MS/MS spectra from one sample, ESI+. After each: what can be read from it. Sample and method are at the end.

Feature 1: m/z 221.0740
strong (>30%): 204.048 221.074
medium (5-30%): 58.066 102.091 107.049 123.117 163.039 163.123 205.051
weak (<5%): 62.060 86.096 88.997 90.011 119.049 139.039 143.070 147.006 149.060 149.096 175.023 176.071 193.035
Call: Mass differences fit NH3 to 204.048. Fragments with one fitting formula: 107.049 C7H7O+, 62.060 C2H8NO+. No confident formula. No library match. Elutes at 1.8 min.

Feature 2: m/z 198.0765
strong (>30%): 135.044 [C8H7O2+]
medium (5-30%): 74.097 106.992 107.049 [C7H7O+] 125.003 128.951 135.946 136.048 146.961 153.055 [C8H9O3+] 158.003 158.961 163.039 [C9H7O3+] 181.050 [C9H9O4+]
weak (<5%): 70.066 72.081 79.054 [C6H7+] 86.096 138.092 139.039 139.076 182.081
Call: Tentative composition C9H12NO4+. Elutes at 1.9 min.

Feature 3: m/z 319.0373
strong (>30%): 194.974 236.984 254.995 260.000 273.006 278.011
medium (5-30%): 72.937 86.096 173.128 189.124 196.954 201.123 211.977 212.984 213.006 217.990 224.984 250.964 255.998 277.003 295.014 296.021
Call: Probably not a sample metabolite as such: iron adduct ion, FeC13H15N2O4+. Elutes at 1.9 min.

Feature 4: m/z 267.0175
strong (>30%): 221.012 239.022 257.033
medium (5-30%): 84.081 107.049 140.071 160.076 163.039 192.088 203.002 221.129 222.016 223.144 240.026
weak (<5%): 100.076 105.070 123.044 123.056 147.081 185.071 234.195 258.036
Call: Mass differences fit CO to 239.022, CH2O2 to 221.012. Fragments with one fitting formula: 107.049 C7H7O+. No confident formula. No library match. Elutes at 1.9 min.

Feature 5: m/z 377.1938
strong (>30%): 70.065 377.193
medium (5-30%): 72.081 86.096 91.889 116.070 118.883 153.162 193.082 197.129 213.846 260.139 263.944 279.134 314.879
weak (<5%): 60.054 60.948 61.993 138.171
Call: Fragments with one fitting formula: 116.070 C5H10NO2+, 86.096 C5H12N+, 72.081 C4H10N+, 70.065 C4H8N+. Often a marker: 86.096 (leucine or isoleucine immonium), 70.065 (proline immonium); isomers are possible. No confident formula. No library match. Elutes at 2.0 min.

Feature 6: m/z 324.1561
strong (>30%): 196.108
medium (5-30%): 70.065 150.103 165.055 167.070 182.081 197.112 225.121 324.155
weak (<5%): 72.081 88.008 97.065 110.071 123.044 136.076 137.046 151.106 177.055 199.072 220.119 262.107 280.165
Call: Fragments with one fitting formula: 167.070 C9H11O3+, 150.103 C8H12N3+, 70.065 C4H8N+. No confident formula. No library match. Elutes at 2.0 min.

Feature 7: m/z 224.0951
strong (>30%): 126.022 [C2H8NO3S+]
medium (5-30%): 71.086 [C5H11+] 99.080 [C6H11O+] 110.060 [C6H8NO+] 113.964 121.065 [C8H9O+] 137.964 141.959 155.975 156.983 165.055 177.956 182.962 200.973 208.061
weak (<5%): 108.011 [C2H6NO2S+] 159.969 164.070 172.039 180.066 207.066 224.091
Call: Tentative composition C8H18NO4S+. This spectrum alone may not be enough to confirm it. Elutes at 2.0 min.

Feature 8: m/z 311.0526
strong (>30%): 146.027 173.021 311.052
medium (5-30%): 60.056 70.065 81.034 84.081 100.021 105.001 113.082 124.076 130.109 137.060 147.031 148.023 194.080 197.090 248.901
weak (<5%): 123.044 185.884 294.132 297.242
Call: Fragments with one fitting formula: 137.060 C8H9O2+, 124.076 C7H10NO+, 113.082 C4H9N4+, 84.081 C5H10N+, 81.034 C5H5O+, 70.065 C4H8N+. No confident formula. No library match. Elutes at 2.0 min.

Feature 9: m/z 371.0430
strong (>30%): 139.039 [C7H7O3+]
medium (5-30%): 123.044 [C7H7O2+] 140.042 147.044 [C9H7O2+] 165.055 [C9H9O3+] 203.001 [C7H7O5S+]
weak (<5%): 70.065 151.039 161.060 169.049 207.065 215.139 273.076 291.086 [C15H15O6+] 371.042 [precursor]
Call: Likely formula C15H14O9S ([M+H]+, ion C15H15O9S+). Elutes at 2.1 min.
Ranked candidates for C15H14O9S [M+H]+: Catechin 3'-sulfate, O=S(=O)(O)Oc1cc(C2Oc3cc(O)cc(O)c3CC2O)ccc1O 0.06; Catechin 4'-sulfate, O=S(=O)(O)Oc1ccc(C2Oc3cc(O)cc(O)c3CC2O)cc1O 0.04; other 0.90

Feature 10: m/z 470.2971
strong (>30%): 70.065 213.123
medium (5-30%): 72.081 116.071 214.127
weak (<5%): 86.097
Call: Fragments with one fitting formula: 116.071 C5H10NO2+, 72.081 C4H10N+, 70.065 C4H8N+. Often a marker: 70.065 (proline immonium); isomers are possible. No confident formula. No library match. Elutes at 2.2 min.

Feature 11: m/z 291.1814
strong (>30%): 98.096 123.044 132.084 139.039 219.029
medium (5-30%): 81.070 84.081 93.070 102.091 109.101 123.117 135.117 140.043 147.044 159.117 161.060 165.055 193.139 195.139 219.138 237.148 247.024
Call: Fragments with one fitting formula: 123.117 C9H15+, 109.101 C8H13+, 102.091 C5H12NO+, 98.096 C6H12N+, 93.070 C7H9+, 84.081 C5H10N+, 81.070 C6H9+. Often a marker: 84.081 (lysine or pipecolate immonium); isomers are possible. No confident formula. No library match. Elutes at 2.2 min.

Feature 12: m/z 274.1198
strong (>30%): 200.048 [C9H11ClNO2+]
medium (5-30%): 201.051 202.045 256.109 [C13H19ClNO2+] 274.120 [precursor]
weak (<5%): 57.070 74.060 86.096 123.044 165.010 165.054 218.058 239.091
Call: Tentative composition C13H21ClNO3+. Elutes at 2.3 min.
Ranked candidates for C13H20ClNO3 [M+H]+: CC(C)(C)NCC(O)c1cc(Cl)c(O)c(CO)c1 0.09; CC(C)(C)NCC(O)c1ccc(O)c(CO)c1Cl 0.03; other 0.88

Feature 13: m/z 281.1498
strong (>30%): 96.044 [C5H6NO+] 281.149 [precursor]
medium (5-30%): 70.065 [C4H8N+] 81.034 [C5H5O+] 84.081 [C5H10N+] 86.096 [C5H12N+] 88.039 [C3H6NO2+] 95.085 [C7H11+] 107.085 [C8H11+] 109.101 [C8H13+] 120.011 136.076 [C8H10NO+] 137.071 [C7H9N2O+] 146.060 [C9H8NO+] 165.066 [C8H9N2O2+] 188.071 [C11H10NO2+] 210.113 [C11H16NO3+] 221.114 235.144 [C13H19N2O2+] 263.127
weak (<5%): 158.118 [C8H16NO2+] 193.086 [C11H13O3+]
Call: Likely formula C14H20N2O4 ([M+H]+, ion C14H21N2O4+). A better scan would help confirm this. Elutes at 2.3 min.

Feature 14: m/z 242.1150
strong (>30%): 84.044 [C4H6NO+] 86.096 [C5H12N+] 132.102 [C6H14NO2+] 159.042 [C8H8NaO2+] 197.129 242.115 [precursor]
medium (5-30%): 106.063 [C5H9NNa+] 130.086 [C6H12NO2+] 160.045
weak (<5%): 70.065 [C4H8N+] 91.889 94.065 97.065 112.112 119.086 123.081 [C8H11O+] 141.066 151.075 161.096 182.978 225.102 225.113
Call: Tentative composition C13H17NNaO2+. Another ion of the same compound would help confirm this. Elutes at 2.4 min.

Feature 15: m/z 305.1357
strong (>30%): 305.136 [precursor]
medium (5-30%): 137.060 [C8H9O2+] 139.039 [C7H7O3+] 287.125 [C15H20NaO4+]
weak (<5%): 70.065 72.081 81.034 [C5H5O+] 86.096 96.044 116.071 123.044 [C7H7O2+] 138.063 140.043 147.044 [C9H7O2+] 161.132 175.075 179.070 [C10H11O3+] 242.138 259.107 260.150 288.129
Call: Tentative composition C15H22NaO5+. Elutes at 2.4 min.

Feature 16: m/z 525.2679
strong (>30%): 375.177 [C19H28NaO6+] 393.188 [C19H30NaO7+] 525.268 [precursor]
medium (5-30%): 155.068 [C6H12NaO3+] 159.041 [C8H8NaO2+] 242.115 [C12H18O5+•] 357.167 376.181 394.191
weak (<5%): 72.081 84.081 91.890 130.109 143.086 [C11H11+] 188.792 197.128 211.133 [C12H19O3+] 211.144 243.133 313.177 [C18H26NaO3+] 358.170 375.154
Call: Tentative composition C25H42NaO10+. Elutes at 2.4 min.

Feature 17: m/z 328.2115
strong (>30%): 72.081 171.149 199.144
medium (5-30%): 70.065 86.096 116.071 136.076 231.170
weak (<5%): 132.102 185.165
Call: Tentative composition C17H30NO5+. Another ion of the same compound would help confirm this. Much of the strong signal is not assigned to this ion. Elutes at 2.4 min.

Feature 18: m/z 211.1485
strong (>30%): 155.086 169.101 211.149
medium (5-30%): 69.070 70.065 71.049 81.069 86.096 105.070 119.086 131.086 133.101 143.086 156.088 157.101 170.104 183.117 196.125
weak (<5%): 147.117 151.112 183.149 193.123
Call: Mass differences fit C3H6 to 169.101, C4H8 to 155.086, C5H8 to 143.086, C6H6 to 133.101. Fragments with one fitting formula: 169.101 C13H13+, 157.101 C12H13+, 155.086 C12H11+, 143.086 C11H11+, 133.101 C10H13+, 131.086 C10H11+, 119.086 C9H11+, 105.070 C8H9+. No confident formula. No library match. Elutes at 2.4 min.

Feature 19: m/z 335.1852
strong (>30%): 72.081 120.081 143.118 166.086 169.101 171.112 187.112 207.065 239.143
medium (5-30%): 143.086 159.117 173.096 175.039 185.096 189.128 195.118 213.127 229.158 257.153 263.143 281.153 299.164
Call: Mass differences fit 2 H2O to 299.164, 3 H2O to 281.153, C6H10O4 to 189.128. Fragments with one fitting formula: 169.101 C13H13+, 159.117 C12H15+, 143.118 C7H15N2O+, 143.086 C11H11+, 120.081 C8H10N+, 72.081 C4H10N+. Often a marker: 120.081 (phenylalanine immonium); isomers are possible. No confident formula. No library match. Elutes at 2.5 min.

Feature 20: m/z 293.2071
strong (>30%): 118.086 [C5H12NO2+] 248.149 [C11H22NO5+]
medium (5-30%): 72.045 [C3H6NO+] 119.090 184.097 202.108 230.139 [C11H20NO4+]
weak (<5%): 85.065 90.055 102.055 116.034 120.081 124.076 144.066 249.153
Call: Tentative composition C13H29N2O5+. Another ion of the same compound would help confirm this. Elutes at 2.5 min.

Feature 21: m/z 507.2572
strong (>30%): 375.178 [C19H28NaO6+] 507.257 [precursor]
medium (5-30%): 137.024 [C7H5O3+] 146.118 357.167 [C19H26NaO5+] 376.181
weak (<5%): 72.081 189.055 [C11H9O3+] 245.186 339.157 358.170
Call: Tentative composition C25H40NaO9+. Elutes at 2.6 min.

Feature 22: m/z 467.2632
strong (>30%): 169.101 [C13H13+] 173.096 [C12H13O+] 185.096 [C13H13O+] 187.112 [C13H15O+] 195.117 [C15H15+] 213.127 [C15H17O+] 221.132 [C17H17+] 239.143 [C17H19O+] 257.153 [C17H21O2+] 263.143 281.153 299.164 317.174 [C19H25O4+]
medium (5-30%): 131.086 [C10H11+] 145.101 [C11H13+] 157.101 [C12H13+] 159.117 [C12H15+] 197.133 [C15H17+] 214.131 215.143 [C15H19O+] 229.159 [C16H21O+] 240.146
Call: Likely formula C25H38O8 ([M+H]+, ion C25H39O8+). Elutes at 2.6 min.

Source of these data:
Organism or sample type: Homo sapiens
Acquired on: Q Exactive
Preparation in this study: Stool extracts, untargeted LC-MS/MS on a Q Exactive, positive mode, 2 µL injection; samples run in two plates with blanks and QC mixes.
This injection: material: stool; clinical group: schizophrenia; method: positive mode, Q Exactive
Title: Schizophrenia and aging study
Keywords: Metabolomics, Stool, LC/MS
MassIVE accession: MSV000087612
